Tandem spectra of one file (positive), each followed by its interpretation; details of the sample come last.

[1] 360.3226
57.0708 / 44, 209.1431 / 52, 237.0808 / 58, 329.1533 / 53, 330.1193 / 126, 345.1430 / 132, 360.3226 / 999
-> Ion formula C22H43NNaO+; adduct and structure open. This ion alone may not settle the call.

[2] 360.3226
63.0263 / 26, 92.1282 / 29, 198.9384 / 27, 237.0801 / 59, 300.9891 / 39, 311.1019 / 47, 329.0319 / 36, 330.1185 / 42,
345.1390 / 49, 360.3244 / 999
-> Ion formula probably C22H43NNaO+. This ion alone may not settle the call.

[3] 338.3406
67.0544 / 618 C5H7+, 69.0707 / 247 C5H9+, 81.0699 / 999 C6H9+, 83.0858 / 334 C6H11+, 93.0700 / 218 C7H9+, 95.0854 / 946 C7H11+, 97.1016 / 191 C7H13+, 107.0852 / 130 C8H11+,
109.1008 / 479 C8H13+, 121.1020 / 252 C9H13+, 123.1173 / 221 C9H15+, 135.1170 / 222 C10H15+, 137.1336 / 243, 173.1333 / 148, 189.1626 / 127, 273.1122 / 128,
321.2755 / 185, 338.3419 / 229 C22H44NO+ (precursor)
-> Ion formula probably C22H44NO+.

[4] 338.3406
55.0544 / 373 C4H7+, 57.0700 / 727 C4H9+, 67.0544 / 463 C5H7+, 69.0698 / 964 C5H9+, 81.0696 / 762 C6H9+, 83.0857 / 899 C6H11+, 95.0848 / 999 C7H11+, 97.1010 / 717 C7H13+,
100.0757 / 312 C5H10NO+, 109.1012 / 558 C8H13+, 111.1166 / 444 C8H15+, 114.0909 / 339 C6H12NO+, 121.1014 / 398 C9H13+, 135.1170 / 415 C10H15+, 149.1310 / 477, 163.1470 / 324,
303.3047 / 658 C22H39+, 321.3132 / 834
-> Ion C22H44NO+, likely [M+H]+ of C22H43NO; structure open. Likely class: Fatty Acyls.

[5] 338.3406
55.0545 / 142 C4H7+, 57.0699 / 198 C4H9+, 69.0695 / 241 C5H9+, 71.0854 / 161 C5H11+, 81.0698 / 164 C6H9+, 83.0855 / 293 C6H11+, 85.1008 / 113 C6H13+, 95.0857 / 175 C7H11+,
97.1005 / 272 C7H13+, 109.1008 / 123 C8H13+, 111.1164 / 134 C8H15+, 114.0909 / 109 C6H12NO+, 121.1009 / 126 C9H13+, 135.1158 / 116, 149.1320 / 132 C11H17+, 303.3038 / 227 C22H39+,
321.3152 / 304 C22H41O+, 338.3407 / 999 C22H44NO+ (precursor)
-> Ion C22H44NO+, likely [M+H]+ of C22H43NO; structure open. Likely class: Fatty Acyls.

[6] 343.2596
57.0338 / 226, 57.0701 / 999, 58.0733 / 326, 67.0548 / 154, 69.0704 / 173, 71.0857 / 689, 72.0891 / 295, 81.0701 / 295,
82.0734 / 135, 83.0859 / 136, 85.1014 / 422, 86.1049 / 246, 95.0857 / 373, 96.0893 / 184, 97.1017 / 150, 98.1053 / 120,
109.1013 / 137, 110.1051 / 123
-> By mass alone: 109.1013 C8H13+, 97.1017 C7H13+, 95.0857 C7H11+, 85.1014 C6H13+, 83.0859 C6H11+, 81.0701 C6H9+, 71.0857 C5H11+, 69.0704 C5H9+, 67.0548 C5H7+, 57.0701 C4H9+, 57.0338 C3H5O+. Ranked ion formulas (unconfirmed): C18H35N2O4+, score 0.09.

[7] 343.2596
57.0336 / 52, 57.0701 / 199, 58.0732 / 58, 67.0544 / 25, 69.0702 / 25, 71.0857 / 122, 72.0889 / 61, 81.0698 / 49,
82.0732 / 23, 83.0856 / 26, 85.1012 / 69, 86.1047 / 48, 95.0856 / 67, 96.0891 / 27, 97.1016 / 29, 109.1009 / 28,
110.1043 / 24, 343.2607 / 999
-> By mass alone: 109.1009 C8H13+, 97.1016 C7H13+, 95.0856 C7H11+, 85.1012 C6H13+, 83.0856 C6H11+, 81.0698 C6H9+, 71.0857 C5H11+, 69.0702 C5H9+, 67.0544 C5H7+, 57.0701 C4H9+, 57.0336 C3H5O+.

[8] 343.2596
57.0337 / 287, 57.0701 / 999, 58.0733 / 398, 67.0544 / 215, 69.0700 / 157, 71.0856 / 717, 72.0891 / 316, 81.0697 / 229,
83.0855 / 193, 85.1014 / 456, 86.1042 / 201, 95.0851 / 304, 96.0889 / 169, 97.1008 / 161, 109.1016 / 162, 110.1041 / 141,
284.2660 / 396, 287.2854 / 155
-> By mass alone: 109.1016 C8H13+, 97.1008 C7H13+, 95.0851 C7H11+, 85.1014 C6H13+, 83.0855 C6H11+, 81.0697 C6H9+, 71.0856 C5H11+, 69.0700 C5H9+, 67.0544 C5H7+, 57.0701 C4H9+, 57.0337 C3H5O+.

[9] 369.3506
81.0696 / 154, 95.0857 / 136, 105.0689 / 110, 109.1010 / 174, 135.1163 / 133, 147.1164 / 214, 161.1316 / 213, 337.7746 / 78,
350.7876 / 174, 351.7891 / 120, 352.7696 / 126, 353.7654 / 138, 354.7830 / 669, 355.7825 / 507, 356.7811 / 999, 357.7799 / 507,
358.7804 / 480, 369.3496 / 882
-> Ion formula C27H45+; adduct and structure open. This scan alone may not settle the call.

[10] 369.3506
69.0696 / 99 C5H9+, 81.0694 / 213 C6H9+, 83.0856 / 86 C6H11+, 95.0854 / 214 C7H11+, 107.0860 / 90 C8H11+, 109.1013 / 247 C8H13+, 119.0847 / 128 C9H11+, 123.1174 / 77 C9H15+,
133.1021 / 99 C10H13+, 135.1170 / 234 C10H15+, 147.1168 / 321 C11H15+, 149.1323 / 128 C11H17+, 161.1335 / 250, 163.1493 / 87, 203.1810 / 88, 215.1769 / 76,
301.0389 / 102, 369.3513 / 999 C27H45+ (precursor)
-> Tentatively 5-beta-cholestan-3-beta,6-beta-diol, CC(C)CCCC(C)C1CCC2C3CC(O)C4CC(O)CCC4(C)C3CCC12C or a related isomer (C27H48O2, [M+H-2H2O]+). Likely class: Steroids and steroid derivatives.
Possible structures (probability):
  0.30 Cholesterol, CC(C)CCCC(C)C1CCC2C3CC=C4CC(O)CCC4(C)C3CCC12C as [M+H-H2O]+
  0.05 5-beta-cholestan-3-beta,6-beta-diol, CC(C)CCCC(C)C1CCC2C3CC(O)C4CC(O)CCC4(C)C3CCC12C as [M+H-2H2O]+
  0.65 none of these
